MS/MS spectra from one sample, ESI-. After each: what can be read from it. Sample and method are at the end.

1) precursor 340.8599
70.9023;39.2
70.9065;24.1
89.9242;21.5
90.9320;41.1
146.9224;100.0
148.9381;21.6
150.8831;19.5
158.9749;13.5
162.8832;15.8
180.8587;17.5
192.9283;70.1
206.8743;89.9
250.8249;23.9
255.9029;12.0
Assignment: Likely inorganic or metal-containing ion. Observed at 2316 s. CE 21.5.

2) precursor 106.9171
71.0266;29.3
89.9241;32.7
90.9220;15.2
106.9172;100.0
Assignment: Likely inorganic or metal-containing ion. Observed at 2316 s. CE 21.5.

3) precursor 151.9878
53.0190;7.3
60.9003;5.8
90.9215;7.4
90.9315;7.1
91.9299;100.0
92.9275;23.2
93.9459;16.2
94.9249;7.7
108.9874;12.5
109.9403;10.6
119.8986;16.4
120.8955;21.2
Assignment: Likely inorganic or metal-containing ion. Observed at 2316 s. CE 21.5.

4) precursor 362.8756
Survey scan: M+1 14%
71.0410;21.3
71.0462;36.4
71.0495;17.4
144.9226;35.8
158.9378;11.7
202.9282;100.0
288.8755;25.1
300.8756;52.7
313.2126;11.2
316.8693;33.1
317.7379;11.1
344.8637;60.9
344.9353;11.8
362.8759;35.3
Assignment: Likely inorganic or metal-containing ion. Observed at 2316 s. CE 21.5.

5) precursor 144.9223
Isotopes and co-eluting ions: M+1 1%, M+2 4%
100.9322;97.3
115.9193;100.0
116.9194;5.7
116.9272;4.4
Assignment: Likely inorganic or metal-containing ion. Observed at 2316 s. CE 21.5.

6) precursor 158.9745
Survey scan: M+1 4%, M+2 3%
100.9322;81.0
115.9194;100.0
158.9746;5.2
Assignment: Likely inorganic or metal-containing ion. Observed at 2316 s. CE 21.5.

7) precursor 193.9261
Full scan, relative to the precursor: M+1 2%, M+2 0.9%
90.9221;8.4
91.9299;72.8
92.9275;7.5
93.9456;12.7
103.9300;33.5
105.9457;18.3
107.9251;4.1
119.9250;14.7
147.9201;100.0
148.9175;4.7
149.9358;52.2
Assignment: Likely inorganic or metal-containing ion. Observed at 2317 s. CE 21.5.

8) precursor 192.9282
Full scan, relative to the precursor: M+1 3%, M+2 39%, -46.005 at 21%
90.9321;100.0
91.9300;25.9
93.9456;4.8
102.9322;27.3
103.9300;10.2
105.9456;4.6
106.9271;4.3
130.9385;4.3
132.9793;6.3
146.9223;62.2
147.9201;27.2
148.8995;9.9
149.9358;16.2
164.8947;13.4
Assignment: Likely inorganic or metal-containing ion. Observed at 2317 s. CE 21.5.

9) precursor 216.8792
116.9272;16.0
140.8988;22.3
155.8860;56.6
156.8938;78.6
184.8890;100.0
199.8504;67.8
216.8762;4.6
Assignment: Likely inorganic or metal-containing ion. The spectrum may be mixed. Observed at 2317 s. CE 21.5.

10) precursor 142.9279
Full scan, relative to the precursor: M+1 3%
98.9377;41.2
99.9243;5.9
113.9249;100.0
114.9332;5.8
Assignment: Likely inorganic or metal-containing ion. A better scan would help confirm this. Observed at 2317 s. CE 21.5.

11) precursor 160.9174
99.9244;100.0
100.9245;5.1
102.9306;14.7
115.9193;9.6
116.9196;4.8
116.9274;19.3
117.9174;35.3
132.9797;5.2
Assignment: Likely inorganic or metal-containing ion. The spectrum may be mixed. Observed at 2317 s. CE 21.5.

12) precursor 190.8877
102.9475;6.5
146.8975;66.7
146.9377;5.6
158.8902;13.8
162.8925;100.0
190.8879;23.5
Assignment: Likely inorganic or metal-containing ion. Observed at 2317 s. CE 21.5.

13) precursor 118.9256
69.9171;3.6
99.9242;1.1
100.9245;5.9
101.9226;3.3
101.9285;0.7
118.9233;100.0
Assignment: Likely inorganic or metal-containing ion. The spectrum may be mixed. Observed at 2317 s. CE 21.5.

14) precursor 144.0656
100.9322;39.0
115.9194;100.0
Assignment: Likely inorganic or metal-containing ion. The spectrum may be mixed. Observed at 2317 s. CE 21.5.

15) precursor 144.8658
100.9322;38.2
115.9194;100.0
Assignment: Likely inorganic or metal-containing ion. The spectrum may be mixed. Observed at 2318 s. CE 21.5.

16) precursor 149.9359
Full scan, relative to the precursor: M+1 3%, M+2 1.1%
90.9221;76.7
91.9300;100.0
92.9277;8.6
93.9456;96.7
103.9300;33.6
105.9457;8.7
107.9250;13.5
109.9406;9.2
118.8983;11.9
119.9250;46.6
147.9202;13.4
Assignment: Likely inorganic or metal-containing ion. Observed at 2318 s. CE 21.5.

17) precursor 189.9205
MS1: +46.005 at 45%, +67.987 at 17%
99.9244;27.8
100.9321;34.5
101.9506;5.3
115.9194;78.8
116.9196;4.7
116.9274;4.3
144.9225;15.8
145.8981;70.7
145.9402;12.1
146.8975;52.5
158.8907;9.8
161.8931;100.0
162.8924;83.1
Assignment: Likely inorganic or metal-containing ion. Observed at 2318 s. CE 21.5.

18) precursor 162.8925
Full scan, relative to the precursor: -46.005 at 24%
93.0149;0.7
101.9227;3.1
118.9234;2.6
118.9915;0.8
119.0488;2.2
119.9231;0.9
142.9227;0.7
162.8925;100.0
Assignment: Likely inorganic or metal-containing ion. Observed at 2318 s. CE 21.5.

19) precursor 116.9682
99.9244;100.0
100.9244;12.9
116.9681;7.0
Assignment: Likely inorganic or metal-containing ion. A better scan would help confirm this. The spectrum may be mixed. Observed at 2319 s. CE 21.5.

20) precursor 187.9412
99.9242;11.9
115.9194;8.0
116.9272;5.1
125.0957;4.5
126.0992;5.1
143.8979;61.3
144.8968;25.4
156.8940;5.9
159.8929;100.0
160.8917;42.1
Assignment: Likely inorganic or metal-containing ion. The spectrum may be mixed. Observed at 2319 s. CE 21.5.

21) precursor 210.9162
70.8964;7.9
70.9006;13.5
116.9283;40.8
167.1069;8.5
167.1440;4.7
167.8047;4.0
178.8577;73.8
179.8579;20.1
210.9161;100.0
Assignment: Likely inorganic or metal-containing ion. Observed at 2319 s. CE 21.5.

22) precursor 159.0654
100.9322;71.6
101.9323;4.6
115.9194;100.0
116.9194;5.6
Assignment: Likely inorganic or metal-containing ion. The spectrum may be mixed. Observed at 2319 s. CE 21.5.

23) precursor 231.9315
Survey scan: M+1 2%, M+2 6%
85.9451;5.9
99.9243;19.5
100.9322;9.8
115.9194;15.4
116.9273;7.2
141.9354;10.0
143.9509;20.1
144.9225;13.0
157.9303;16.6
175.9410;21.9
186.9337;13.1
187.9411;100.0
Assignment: Likely inorganic or metal-containing ion. Observed at 2320 s. CE 21.5.

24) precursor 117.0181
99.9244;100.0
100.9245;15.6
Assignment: Likely inorganic or metal-containing ion. A better scan would help confirm this. The spectrum may be mixed. Observed at 2320 s. CE 21.5.

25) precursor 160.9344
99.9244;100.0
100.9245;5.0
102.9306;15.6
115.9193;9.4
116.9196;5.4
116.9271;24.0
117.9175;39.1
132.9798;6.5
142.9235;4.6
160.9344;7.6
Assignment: Likely inorganic or metal-containing ion. The spectrum may be mixed. Observed at 2321 s. CE 21.5.

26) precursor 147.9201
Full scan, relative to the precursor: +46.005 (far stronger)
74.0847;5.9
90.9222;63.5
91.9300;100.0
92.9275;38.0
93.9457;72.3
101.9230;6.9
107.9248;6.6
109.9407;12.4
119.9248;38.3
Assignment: Likely inorganic or metal-containing ion. Observed at 2321 s. CE 21.5.

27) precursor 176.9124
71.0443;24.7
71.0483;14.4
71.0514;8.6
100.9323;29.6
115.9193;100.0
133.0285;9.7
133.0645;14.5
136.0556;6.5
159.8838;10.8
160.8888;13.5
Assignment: Likely inorganic or metal-containing ion. Observed at 2322 s. CE 21.5.

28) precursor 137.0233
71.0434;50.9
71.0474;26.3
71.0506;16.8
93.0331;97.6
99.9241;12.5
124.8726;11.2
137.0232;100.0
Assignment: Neutral losses: CO2 to 93.0331. The spectrum may be mixed. Observed at 2324 s. CE 21.5.

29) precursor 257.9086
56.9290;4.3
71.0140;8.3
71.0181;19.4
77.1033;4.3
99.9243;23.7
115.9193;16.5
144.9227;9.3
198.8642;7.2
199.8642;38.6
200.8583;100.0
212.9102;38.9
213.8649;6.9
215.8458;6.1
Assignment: Likely inorganic or metal-containing ion. Observed at 2325 s. CE 21.5.

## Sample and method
Source: Solanum lycopersicum
Acquired on: Thermo Q Exactive Plus Orbitrap
Material: roots
Extract: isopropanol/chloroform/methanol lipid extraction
Method: C30 reversed phase, negative mode
Strain: Moneymaker
Treatment: control (no waterlogging)
This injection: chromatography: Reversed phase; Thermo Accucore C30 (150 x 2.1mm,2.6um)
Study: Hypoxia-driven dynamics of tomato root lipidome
